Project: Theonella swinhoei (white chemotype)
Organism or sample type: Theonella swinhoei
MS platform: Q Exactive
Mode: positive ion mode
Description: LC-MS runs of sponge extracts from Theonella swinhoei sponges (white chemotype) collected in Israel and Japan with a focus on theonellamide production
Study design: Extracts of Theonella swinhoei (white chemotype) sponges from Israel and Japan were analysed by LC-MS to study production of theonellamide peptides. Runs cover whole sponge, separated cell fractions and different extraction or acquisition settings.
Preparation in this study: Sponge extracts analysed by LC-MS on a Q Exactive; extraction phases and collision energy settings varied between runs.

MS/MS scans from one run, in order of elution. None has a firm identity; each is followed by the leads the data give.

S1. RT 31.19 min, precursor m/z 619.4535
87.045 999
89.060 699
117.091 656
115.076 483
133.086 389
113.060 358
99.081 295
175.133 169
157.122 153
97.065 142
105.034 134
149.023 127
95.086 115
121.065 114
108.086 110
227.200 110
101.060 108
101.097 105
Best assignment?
Small ions: 121.065 C8H9O+, 117.091 C6H13O2+, 115.076 C6H11O2+, 113.060 C6H9O2+, 101.097 C6H13O+, 101.060 C5H9O2+, 99.081 C6H11O+, 97.065 C6H9O+, 95.086 C7H11+, 89.060 C4H9O2+, 87.045 C4H7O2+. Commonly read as 89.060 (polyethylene glycol unit), though other structures fit.

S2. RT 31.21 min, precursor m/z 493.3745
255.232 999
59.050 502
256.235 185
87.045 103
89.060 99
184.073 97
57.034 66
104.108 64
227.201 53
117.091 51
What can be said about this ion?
Small ions: 117.091 C6H13O2+, 104.108 C5H14NO+, 89.060 C4H9O2+, 87.045 C4H7O2+, 59.050 C3H7O+, 57.034 C3H5O+.

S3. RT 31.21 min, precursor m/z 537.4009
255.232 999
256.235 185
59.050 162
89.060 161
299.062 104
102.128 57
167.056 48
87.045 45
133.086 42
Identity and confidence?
Small ions: 102.128 C6H16N+, 89.060 C4H9O2+, 59.050 C3H7O+. Commonly read as 89.060 (polyethylene glycol unit), though other structures fit.

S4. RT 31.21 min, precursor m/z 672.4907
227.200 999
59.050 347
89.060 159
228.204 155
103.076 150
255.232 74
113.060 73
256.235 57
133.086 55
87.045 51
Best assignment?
Small ions: 113.060 C6H9O2+, 103.076 C5H11O2+, 89.060 C4H9O2+, 87.045 C4H7O2+, 59.050 C3H7O+. Commonly read as 89.060 (polyethylene glycol unit), though other structures fit.

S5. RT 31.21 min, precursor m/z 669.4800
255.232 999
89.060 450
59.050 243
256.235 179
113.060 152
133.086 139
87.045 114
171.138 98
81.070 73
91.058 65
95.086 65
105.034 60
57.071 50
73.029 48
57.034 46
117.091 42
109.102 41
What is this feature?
Small ions: 113.060 C6H9O2+, 95.086 C7H11+, 89.060 C4H9O2+, 87.045 C4H7O2+, 81.070 C6H9+, 59.050 C3H7O+. Commonly read as 89.060 (polyethylene glycol unit), though other structures fit.

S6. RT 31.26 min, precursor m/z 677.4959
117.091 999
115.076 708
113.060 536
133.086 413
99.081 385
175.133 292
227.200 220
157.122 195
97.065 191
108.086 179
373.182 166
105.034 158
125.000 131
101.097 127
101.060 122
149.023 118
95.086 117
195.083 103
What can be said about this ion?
Small ions: 117.091 C6H13O2+, 115.076 C6H11O2+, 113.060 C6H9O2+, 101.097 C6H13O+, 101.060 C5H9O2+, 99.081 C6H11O+, 97.065 C6H9O+, 95.086 C7H11+.

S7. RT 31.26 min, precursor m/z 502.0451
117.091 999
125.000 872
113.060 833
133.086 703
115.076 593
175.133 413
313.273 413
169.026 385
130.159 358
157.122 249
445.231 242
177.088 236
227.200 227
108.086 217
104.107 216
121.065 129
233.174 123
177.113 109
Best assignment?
Small ions: 130.159 C8H20N+, 121.065 C8H9O+, 117.091 C6H13O2+, 115.076 C6H11O2+, 113.060 C6H9O2+, 104.107 C5H14NO+. Commonly read as 104.107 (choline), though other structures fit.

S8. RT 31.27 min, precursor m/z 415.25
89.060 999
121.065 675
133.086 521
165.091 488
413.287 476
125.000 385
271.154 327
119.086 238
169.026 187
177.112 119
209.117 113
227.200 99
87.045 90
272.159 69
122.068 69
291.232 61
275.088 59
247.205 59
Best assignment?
Small ions: 121.065 C8H9O+, 119.086 C9H11+, 89.060 C4H9O2+, 87.045 C4H7O2+. Commonly read as 89.060 (polyethylene glycol unit), though other structures fit.

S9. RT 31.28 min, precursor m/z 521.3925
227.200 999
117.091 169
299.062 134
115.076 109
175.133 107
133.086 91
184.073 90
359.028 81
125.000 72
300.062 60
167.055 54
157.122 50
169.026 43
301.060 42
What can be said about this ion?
Small ions: 117.091 C6H13O2+, 115.076 C6H11O2+.

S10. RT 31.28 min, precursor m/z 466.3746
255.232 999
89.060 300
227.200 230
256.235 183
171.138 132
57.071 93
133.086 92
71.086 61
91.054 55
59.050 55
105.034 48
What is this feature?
Small ions: 89.060 C4H9O2+, 71.086 C5H11+, 59.050 C3H7O+, 57.071 C4H9+. Commonly read as 89.060 (polyethylene glycol unit), though other structures fit.

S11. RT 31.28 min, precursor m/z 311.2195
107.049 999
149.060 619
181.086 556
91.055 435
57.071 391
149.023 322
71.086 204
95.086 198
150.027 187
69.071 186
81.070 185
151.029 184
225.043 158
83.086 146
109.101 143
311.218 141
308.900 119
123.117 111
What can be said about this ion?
Small ions: 109.101 C8H13+, 107.049 C7H7O+, 95.086 C7H11+, 91.055 C7H7+, 83.086 C6H11+, 81.070 C6H9+, 71.086 C5H11+, 69.071 C5H9+, 57.071 C4H9+. Commonly read as 91.055 (benzyl or tropylium), though other structures fit.

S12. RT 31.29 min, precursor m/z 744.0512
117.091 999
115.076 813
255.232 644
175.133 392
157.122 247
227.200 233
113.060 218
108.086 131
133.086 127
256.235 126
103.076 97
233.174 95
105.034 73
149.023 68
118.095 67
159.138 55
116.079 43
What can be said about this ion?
Small ions: 117.091 C6H13O2+, 115.076 C6H11O2+, 113.060 C6H9O2+, 103.076 C5H11O2+.

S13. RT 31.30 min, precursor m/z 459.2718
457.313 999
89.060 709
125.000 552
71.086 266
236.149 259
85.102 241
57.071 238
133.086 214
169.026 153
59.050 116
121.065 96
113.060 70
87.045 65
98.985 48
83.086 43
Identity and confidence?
Small ions: 121.065 C8H9O+, 113.060 C6H9O2+, 89.060 C4H9O2+, 87.045 C4H7O2+, 85.102 C6H13+, 71.086 C5H11+, 59.050 C3H7O+, 57.071 C4H9+. Commonly read as 89.060 (polyethylene glycol unit), though other structures fit.

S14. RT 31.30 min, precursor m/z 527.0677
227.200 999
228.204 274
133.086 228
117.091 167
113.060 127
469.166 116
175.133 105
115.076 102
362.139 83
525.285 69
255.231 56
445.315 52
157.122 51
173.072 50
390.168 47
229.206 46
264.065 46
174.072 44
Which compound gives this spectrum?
Small ions: 117.091 C6H13O2+, 115.076 C6H11O2+, 113.060 C6H9O2+.

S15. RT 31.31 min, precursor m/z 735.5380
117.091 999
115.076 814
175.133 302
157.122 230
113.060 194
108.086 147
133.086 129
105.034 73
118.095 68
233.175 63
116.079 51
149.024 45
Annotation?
Small ions: 117.091 C6H13O2+, 115.076 C6H11O2+, 113.060 C6H9O2+.

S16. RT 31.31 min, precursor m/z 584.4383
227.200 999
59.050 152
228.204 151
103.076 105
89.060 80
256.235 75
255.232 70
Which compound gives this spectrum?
Small ions: 103.076 C5H11O2+, 89.060 C4H9O2+, 59.050 C3H7O+.

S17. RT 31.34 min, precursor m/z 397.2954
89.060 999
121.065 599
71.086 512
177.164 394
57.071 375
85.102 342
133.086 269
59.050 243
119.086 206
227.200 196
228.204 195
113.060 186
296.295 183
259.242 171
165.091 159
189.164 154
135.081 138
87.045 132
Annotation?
Small ions: 121.065 C8H9O+, 119.086 C9H11+, 113.060 C6H9O2+, 89.060 C4H9O2+, 87.045 C4H7O2+, 85.102 C6H13+, 71.086 C5H11+, 59.050 C3H7O+, 57.071 C4H9+. Commonly read as 89.060 (polyethylene glycol unit), though other structures fit.

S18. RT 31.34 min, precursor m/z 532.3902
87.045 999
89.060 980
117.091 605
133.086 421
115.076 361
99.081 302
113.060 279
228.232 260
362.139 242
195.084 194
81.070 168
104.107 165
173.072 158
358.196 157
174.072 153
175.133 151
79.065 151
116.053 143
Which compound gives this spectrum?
Small ions: 117.091 C6H13O2+, 115.076 C6H11O2+, 113.060 C6H9O2+, 104.107 C5H14NO+, 99.081 C6H11O+, 89.060 C4H9O2+, 87.045 C4H7O2+, 81.070 C6H9+. Commonly read as 104.107 (choline), 89.060 (polyethylene glycol unit), though other structures fit.

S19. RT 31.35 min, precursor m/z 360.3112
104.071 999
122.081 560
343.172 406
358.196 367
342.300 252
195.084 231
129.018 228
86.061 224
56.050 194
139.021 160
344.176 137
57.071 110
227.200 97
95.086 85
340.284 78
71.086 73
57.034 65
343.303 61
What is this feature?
Small ions: 122.081 C4H12NO3+, 104.071 C4H10NO2+, 95.086 C7H11+, 86.061 C4H8NO+, 71.086 C5H11+, 57.071 C4H9+, 57.034 C3H5O+, 56.050 C3H6N+.

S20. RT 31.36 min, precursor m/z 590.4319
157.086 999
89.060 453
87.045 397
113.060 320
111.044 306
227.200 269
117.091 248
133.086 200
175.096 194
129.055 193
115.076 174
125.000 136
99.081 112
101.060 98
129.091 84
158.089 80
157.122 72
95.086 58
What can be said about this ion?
Small ions: 117.091 C6H13O2+, 115.076 C6H11O2+, 113.060 C6H9O2+, 111.044 C6H7O2+, 101.060 C5H9O2+, 99.081 C6H11O+, 95.086 C7H11+, 89.060 C4H9O2+, 87.045 C4H7O2+. Commonly read as 89.060 (polyethylene glycol unit), though other structures fit.

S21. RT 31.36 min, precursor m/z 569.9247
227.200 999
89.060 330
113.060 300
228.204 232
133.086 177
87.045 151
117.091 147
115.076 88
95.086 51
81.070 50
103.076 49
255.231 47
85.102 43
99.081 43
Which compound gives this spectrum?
Small ions: 117.091 C6H13O2+, 115.076 C6H11O2+, 113.060 C6H9O2+, 95.086 C7H11+, 89.060 C4H9O2+, 87.045 C4H7O2+. Commonly read as 89.060 (polyethylene glycol unit), though other structures fit.

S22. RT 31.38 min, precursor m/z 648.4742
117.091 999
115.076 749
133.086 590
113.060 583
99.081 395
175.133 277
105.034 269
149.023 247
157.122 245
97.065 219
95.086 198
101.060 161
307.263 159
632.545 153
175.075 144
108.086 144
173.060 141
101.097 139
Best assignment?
Small ions: 117.091 C6H13O2+, 115.076 C6H11O2+, 113.060 C6H9O2+, 101.097 C6H13O+, 101.060 C5H9O2+, 99.081 C6H11O+, 97.065 C6H9O+, 95.086 C7H11+.

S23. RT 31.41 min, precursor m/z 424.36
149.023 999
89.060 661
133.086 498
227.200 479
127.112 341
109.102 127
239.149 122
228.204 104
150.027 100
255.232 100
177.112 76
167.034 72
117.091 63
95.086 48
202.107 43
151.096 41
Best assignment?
Small ions: 117.091 C6H13O2+, 109.102 C8H13+, 89.060 C4H9O2+. Commonly read as 89.060 (polyethylene glycol unit), though other structures fit.

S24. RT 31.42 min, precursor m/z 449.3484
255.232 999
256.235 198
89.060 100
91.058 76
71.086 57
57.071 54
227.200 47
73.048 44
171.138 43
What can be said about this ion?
Small ions: 89.060 C4H9O2+, 71.086 C5H11+, 57.071 C4H9+.

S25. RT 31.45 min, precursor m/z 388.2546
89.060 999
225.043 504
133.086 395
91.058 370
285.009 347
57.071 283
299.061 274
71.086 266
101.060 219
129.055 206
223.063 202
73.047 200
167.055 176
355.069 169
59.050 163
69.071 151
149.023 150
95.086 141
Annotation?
Small ions: 101.060 C5H9O2+, 95.086 C7H11+, 89.060 C4H9O2+, 71.086 C5H11+, 69.071 C5H9+, 59.050 C3H7O+, 57.071 C4H9+. Commonly read as 89.060 (polyethylene glycol unit), though other structures fit.
